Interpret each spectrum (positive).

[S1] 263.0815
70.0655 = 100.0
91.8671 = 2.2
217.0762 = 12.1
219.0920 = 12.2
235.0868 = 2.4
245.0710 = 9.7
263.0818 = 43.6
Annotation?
Precursor loses CO2 to 219.0920, CH2O2 to 217.0762. Fragment formulas: 219.0920 C15H11N2+, 217.0762 C15H9N2+. Tentative composition C16H11N2O2+. It comes off at 202 s.

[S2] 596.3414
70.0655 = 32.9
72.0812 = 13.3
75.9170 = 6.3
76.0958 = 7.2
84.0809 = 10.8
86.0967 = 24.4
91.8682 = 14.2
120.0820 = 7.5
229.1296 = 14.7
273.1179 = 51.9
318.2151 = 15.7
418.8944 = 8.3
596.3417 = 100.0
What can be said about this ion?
Small ions: 86.0967 C5H12N+, 72.0812 C4H10N+, 70.0655 C4H8N+. It comes off at 221 s.

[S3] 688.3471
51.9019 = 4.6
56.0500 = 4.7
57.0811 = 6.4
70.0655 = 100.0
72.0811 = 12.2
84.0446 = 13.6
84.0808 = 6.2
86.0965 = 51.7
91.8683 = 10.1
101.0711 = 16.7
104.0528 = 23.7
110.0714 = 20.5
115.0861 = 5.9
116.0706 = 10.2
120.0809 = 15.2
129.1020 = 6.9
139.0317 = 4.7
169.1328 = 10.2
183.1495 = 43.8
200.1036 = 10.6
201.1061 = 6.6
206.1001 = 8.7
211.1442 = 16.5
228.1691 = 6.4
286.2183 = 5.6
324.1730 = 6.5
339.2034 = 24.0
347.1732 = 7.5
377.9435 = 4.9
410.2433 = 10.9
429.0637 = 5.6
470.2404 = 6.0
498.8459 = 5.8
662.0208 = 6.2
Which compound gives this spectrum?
Small ions: 110.0714 C5H8N3+, 86.0965 C5H12N+, 70.0655 C4H8N+. It comes off at 231 s.

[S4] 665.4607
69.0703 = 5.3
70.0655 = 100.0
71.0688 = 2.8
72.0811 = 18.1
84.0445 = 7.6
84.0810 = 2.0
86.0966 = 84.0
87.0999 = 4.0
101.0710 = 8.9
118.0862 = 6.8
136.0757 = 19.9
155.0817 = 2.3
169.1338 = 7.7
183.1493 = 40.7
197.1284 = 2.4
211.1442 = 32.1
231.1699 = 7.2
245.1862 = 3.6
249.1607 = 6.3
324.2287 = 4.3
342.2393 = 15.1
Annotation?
Fragments: 211.1442 C11H19N2O2+, 183.1493 C10H19N2O+, 86.0966 C5H12N+, 70.0655 C4H8N+. Tentative composition C34H61N6O7+. Estimated probability 0.51. It comes off at 246 s.

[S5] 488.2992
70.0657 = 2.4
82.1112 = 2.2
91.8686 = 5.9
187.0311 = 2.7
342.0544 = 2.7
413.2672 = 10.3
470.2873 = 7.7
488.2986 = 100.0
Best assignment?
Precursor loses C2H5NO2 to 413.2672. Fragments: 470.2873 C26H41NNaO5+, 413.2672 C24H38NaO4+. Tentatively glycocholic acid, CC(CCC(=O)NCC(=O)O)C1CCC2C3C(O)CC4CC(O)CCC4(C)C3CC(O)C12C or a related isomer (C26H43NO6, [M+Na]+). Class: Steroids and steroid derivatives. Estimated probability 0.57. It comes off at 271 s.

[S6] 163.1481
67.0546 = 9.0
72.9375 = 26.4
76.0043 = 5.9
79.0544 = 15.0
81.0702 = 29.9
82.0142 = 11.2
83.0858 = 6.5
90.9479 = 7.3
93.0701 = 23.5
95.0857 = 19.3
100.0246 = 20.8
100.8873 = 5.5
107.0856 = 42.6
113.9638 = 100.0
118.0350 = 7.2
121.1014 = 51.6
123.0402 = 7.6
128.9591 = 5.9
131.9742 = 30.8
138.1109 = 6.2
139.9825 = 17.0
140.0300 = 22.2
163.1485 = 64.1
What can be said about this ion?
Precursor loses C3H6 to 121.1014, C4H8 to 107.0856, C5H8 to 95.0857. The ion is C12H19+. This scan alone may not settle the call. It comes off at 296 s.

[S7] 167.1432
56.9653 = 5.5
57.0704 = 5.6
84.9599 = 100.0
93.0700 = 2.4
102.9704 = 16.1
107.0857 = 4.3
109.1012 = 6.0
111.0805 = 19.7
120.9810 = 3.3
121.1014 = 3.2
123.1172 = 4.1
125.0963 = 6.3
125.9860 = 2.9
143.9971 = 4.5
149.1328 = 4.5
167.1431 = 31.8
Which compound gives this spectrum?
Precursor loses C4H8 to 111.0805. Ion C11H19O+, likely [M+H]+ of C11H18O; structure open. Much of the strong signal is not assigned to this ion. It comes off at 312 s.

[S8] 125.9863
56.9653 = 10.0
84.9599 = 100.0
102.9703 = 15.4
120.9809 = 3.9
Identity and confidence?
Likely calcium adduct ion: CaC3H4NO2+. Estimated probability 0.65. It comes off at 322 s.

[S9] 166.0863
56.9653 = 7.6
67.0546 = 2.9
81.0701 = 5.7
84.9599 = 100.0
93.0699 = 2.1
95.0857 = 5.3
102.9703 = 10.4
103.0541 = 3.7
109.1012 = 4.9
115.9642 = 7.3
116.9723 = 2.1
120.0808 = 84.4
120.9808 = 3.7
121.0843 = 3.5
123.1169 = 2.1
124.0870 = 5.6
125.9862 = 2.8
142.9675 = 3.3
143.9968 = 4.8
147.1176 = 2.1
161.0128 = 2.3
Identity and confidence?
Precursor loses CH2O2 to 120.0808. The ion is C9H12NO2+. This scan alone may not settle the call. Much of the strong signal is not assigned to this ion. It comes off at 324 s.

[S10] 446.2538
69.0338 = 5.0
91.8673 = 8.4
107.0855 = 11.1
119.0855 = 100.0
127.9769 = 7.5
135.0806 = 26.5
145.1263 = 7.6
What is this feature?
Fragments: 135.0806 C9H11O+, 119.0855 C9H11+, 107.0855 C8H11+, 69.0338 C4H5O+. Ion C25H36NO6+, likely [M+NH4]+ of C25H32O6; structure open. Estimated probability 0.87. It comes off at 334 s.
Possible structures for C25H32O6 [M+NH4]+ (probability): 0.13 Cc1ccc(C2OC(C(O)CO)C3OC(c4ccc(C)c(C)c4)OC(C)C3O2)cc1C | 0.09 Cc1ccc(C2OC3COC(c4ccc(C(C)C)cc4)OC3C(C(O)CO)O2)cc1C | 0.05 Cc1ccc(C2OCC3OC(c4ccc(C(C)C)cc4)OC(C(O)CO)C3O2)cc1C | 0.73 other

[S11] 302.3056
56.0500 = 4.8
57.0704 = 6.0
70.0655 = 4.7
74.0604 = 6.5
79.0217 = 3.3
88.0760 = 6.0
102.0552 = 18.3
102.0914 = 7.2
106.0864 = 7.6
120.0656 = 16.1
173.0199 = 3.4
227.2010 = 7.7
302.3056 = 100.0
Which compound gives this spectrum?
The ion is C18H40NO2+. It comes off at 339 s.

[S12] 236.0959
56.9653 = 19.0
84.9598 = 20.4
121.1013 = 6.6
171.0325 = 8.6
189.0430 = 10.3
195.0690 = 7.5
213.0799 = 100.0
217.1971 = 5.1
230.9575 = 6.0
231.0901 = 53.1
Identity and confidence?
Likely calcium adduct ion: CaC11H18NO2+. Estimated probability 0.65. It comes off at 352 s.

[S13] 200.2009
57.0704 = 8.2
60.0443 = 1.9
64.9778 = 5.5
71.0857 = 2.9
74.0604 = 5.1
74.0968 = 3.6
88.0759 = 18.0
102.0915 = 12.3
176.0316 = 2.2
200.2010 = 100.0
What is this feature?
Main product ions: 102.0915 C5H12NO+, 88.0759 C4H10NO+, 74.0968 C4H12N+, 74.0604 C3H8NO+, 71.0857 C5H11+, 57.0704 C4H9+. [M+H]+ of C12H25NO; probably Dodecanamide, CCCCCCCCCCCC(N)=O or a near isomer. Estimated probability 0.78. It comes off at 360 s.
Possible structures for C12H25NO [M+H]+ (probability): 0.78 Dodecanamide, CCCCCCCCCCCC(N)=O | 0.22 other

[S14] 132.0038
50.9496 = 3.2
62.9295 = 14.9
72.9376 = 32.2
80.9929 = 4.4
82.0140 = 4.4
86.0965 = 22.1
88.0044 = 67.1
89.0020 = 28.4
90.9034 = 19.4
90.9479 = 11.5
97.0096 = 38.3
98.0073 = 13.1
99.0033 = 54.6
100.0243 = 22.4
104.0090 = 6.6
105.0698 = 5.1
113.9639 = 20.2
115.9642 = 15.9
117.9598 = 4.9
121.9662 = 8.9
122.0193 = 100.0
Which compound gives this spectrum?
Unknown. It comes off at 369 s.

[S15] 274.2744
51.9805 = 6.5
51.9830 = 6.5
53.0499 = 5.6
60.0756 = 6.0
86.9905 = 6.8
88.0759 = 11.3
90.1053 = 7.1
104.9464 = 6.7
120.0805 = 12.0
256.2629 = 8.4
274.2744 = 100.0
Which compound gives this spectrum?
Precursor loses H2O to 256.2629. Peaks explained: 256.2629 C16H34NO+, 88.0759 C4H10NO+. The ion is C16H36NO2+. It comes off at 369 s.

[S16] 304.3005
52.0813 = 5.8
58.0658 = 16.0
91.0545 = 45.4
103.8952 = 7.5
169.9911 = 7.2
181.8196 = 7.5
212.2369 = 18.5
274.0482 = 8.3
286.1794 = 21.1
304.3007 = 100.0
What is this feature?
Tentatively Benzododecinium, CCCCCCCCCCCC[N+](C)(C)Cc1ccccc1 or a related isomer (C21H38N, [M]+). This spectrum alone may not be enough to confirm it. Estimated probability 0.57. It comes off at 373 s.
Possible structures for C21H38N [M]+ (probability): 0.57 Benzododecinium, CCCCCCCCCCCC[N+](C)(C)Cc1ccccc1 | 0.43 other

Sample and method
Sample origin: Pseudomonas psychrophila
MS platform: Q Exactive
Study design: Extracts of Pseudomonas psychrophila isolates from cheese were profiled by untargeted LC-MS/MS. Some cultures were grown with added iron (3 mM Fe), alongside blanks and standard mixes.
Preparation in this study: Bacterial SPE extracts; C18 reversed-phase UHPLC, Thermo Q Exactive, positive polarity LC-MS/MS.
Method: C18 RP, positive, Q Exactive
Title: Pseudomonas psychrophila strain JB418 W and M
Keywords: bacteria, cheese culture
